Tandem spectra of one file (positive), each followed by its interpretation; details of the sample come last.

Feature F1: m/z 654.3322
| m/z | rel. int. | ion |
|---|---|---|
| 581.2437 | 100 | C29H43O8P2+ |
| 637.3054 | 62 | C33H51O8P2+ |
| 525.1804 | 37 | C25H35O8P2+ |
| 337.0239 | 36 | C11H15O8P2+ |
| 393.0873 | 19 | C15H23O8P2+ |
| 147.1168 | 16 | C11H15+ |
| 469.1182 | 9 | C21H27O8P2+ |
| 83.0495 | 7 | C5H7O+ |
| 239.0462 | 4 | C11H12O4P+ |
Interpretation: Tentatively CC(C)(C)c1ccc(OP2(=O)OCC3(CO2)COP(=O)(Oc2ccc(C(C)(C)C)cc2C(C)(C)C)OC3)c(C(C)(C)C)c1 (C33H50O8P2, [M+NH4]+). Estimated probability 0.66. Observed at 11.4 min.
Chance of each structure for C33H50O8P2 [M+NH4]+: CC(C)(C)c1ccc(OP2(=O)OCC3(CO2)COP(=O)(Oc2ccc(C(C)(C)C)cc2C(C)(C)C)OC3)c(C(C)(C)C)c1, p=66% | none of these, p=34%

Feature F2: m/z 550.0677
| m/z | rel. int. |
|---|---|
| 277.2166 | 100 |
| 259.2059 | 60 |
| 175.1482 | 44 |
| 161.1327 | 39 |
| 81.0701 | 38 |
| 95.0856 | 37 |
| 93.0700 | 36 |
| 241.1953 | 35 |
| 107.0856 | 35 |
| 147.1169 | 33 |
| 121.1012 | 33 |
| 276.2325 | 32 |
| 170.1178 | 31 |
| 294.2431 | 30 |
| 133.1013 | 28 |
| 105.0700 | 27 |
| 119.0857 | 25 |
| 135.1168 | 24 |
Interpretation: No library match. No confident formula. Fragments with one fitting formula: 170.1178 C9H16NO2+, 161.1327 C12H17+, 147.1169 C11H15+, 135.1168 C10H15+, 133.1013 C10H13+, 121.1012 C9H13+, 119.0857 C9H11+, 107.0856 C8H11+, 105.0700 C8H9+, 95.0856 C7H11+, 93.0700 C7H9+, 81.0701 C6H9+. Observed at 11.3 min.

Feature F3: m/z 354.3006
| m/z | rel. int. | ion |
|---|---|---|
| 170.1177 | 100 | C9H16NO2+ |
| 354.3009 | 25 | precursor |
| 226.1805 | 20 | C13H24NO2+ |
| 100.1122 | 18 | C6H14N+ |
| 298.2379 | 17 | C17H32NO3+ |
| 95.0160 | 14 |  |
| 111.1171 | 12 | C8H15+ |
| 88.0394 | 12 | C3H6NO2+ |
| 157.1221 | 10 | C9H17O2+ |
| 93.0368 | 8 |  |
| 129.1276 | 7 | C8H17O+ |
| 83.0857 | 7 | C6H11+ |
| 131.0885 | 7 |  |
| 117.0732 | 6 |  |
| 79.0212 | 6 |  |
| 331.3024 | 5 |  |
| 81.0703 | 4 | C6H9+ |
| 109.1013 | 4 | C8H13+ |
Interpretation: Likely formula C21H39NO3 ([M+H]+, ion C21H40NO3+). Estimated probability 0.83. Observed at 11.5 min.

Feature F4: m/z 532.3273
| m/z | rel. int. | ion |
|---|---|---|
| 163.0755 | 100 | C10H11O2+ |
| 335.2220 | 40 | C20H31O4+ |
| 105.0336 | 31 | C7H5O+ |
| 221.1176 | 19 | C13H17O3+ |
| 85.0286 | 19 | C4H5O2+ |
| 175.1120 | 8 | C12H15O+ |
Interpretation: Likely formula C30H42O7 ([M+NH4]+, ion C30H46NO7+). Estimated probability 0.78. Observed at 11.4 min.

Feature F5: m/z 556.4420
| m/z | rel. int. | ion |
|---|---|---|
| 89.0599 | 100 | C4H9O2+ |
| 133.0860 | 71 | C6H13O3+ |
| 371.2284 | 25 | C16H35O9+ |
| 177.1125 | 22 | C8H17O4+ |
| 109.1014 | 6 | C8H13+ |
| 76.0398 | 6 |  |
| 87.0443 | 5 | C4H7O2+ |
Interpretation: Likely Octaethylene glycol monododecyl ether, CCCCCCCCCCCCOCCOCCOCCOCCOCCOCCOCCOCCO or a close isomer (C28H58O9, [M+NH4]+). Likely class: Organooxygen compounds. Estimated probability 0.72. Observed at 11.3 min.
Chance of each structure for C28H58O9 [M+NH4]+: Octaethylene glycol monododecyl ether, CCCCCCCCCCCCOCCOCCOCCOCCOCCOCCOCCOCCO, p=72% | none of these, p=28%

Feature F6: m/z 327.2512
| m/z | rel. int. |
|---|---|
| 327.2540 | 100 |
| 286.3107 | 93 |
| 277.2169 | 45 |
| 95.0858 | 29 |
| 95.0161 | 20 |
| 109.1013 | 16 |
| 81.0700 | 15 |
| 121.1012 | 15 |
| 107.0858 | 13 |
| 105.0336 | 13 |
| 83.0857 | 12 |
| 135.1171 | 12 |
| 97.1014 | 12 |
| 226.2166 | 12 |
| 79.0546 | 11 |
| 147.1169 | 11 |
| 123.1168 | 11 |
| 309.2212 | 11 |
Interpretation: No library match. No confident formula. Fragments with one fitting formula: 123.1168 C9H15+, 121.1012 C9H13+, 109.1013 C8H13+, 107.0858 C8H11+, 97.1014 C7H13+, 95.0858 C7H11+, 83.0857 C6H11+, 81.0700 C6H9+, 79.0546 C6H7+. Observed at 11.3 min.

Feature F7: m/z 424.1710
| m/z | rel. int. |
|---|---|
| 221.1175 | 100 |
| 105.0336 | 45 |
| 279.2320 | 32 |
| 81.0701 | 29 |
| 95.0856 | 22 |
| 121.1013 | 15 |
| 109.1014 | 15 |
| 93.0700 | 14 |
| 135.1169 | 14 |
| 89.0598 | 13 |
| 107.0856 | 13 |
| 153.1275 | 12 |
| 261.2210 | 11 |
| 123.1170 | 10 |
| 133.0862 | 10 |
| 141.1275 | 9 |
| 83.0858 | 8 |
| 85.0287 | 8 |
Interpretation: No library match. No confident formula. Fragments with one fitting formula: 153.1275 C10H17O+, 141.1275 C9H17O+, 135.1169 C10H15+, 133.0862 C6H13O3+, 123.1170 C9H15+, 121.1013 C9H13+, 109.1014 C8H13+, 107.0856 C8H11+, 95.0856 C7H11+, 93.0700 C7H9+, 89.0598 C4H9O2+, 85.0287 C4H5O2+, 83.0858 C6H11+, 81.0701 C6H9+. Observed at 11.3 min.

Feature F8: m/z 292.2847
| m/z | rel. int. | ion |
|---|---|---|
| 107.0704 | 100 | C4H11O3+ |
| 89.0598 | 76 |  |
| 85.1013 | 22 | C6H13+ |
| 275.2584 | 17 | C16H35O3+ |
Interpretation: Likely formula C16H34O3 ([M+NH4]+, ion C16H38NO3+). Estimated probability 0.70. Observed at 11.5 min.
Chance of each structure for C16H34O3 [M+NH4]+: 2-(2-dodecoxyethoxy)ethanol, CCCCCCCCCCCCOCCOCCO, p=33% | 2-[2-(10-methylundecoxy)ethoxy]ethanol, CC(C)CCCCCCCCCOCCOCCO, p=4% | 2-[2-(9-methylundecoxy)ethoxy]ethanol, CCC(C)CCCCCCCCOCCOCCO, p=3% | none of these, p=60%

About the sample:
MS platform: Q Exactive
Run type: blank
Method: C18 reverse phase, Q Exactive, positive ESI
Dataset: Lab ETNP 2017 and 2018
Tags: DOM, marine metabolomes
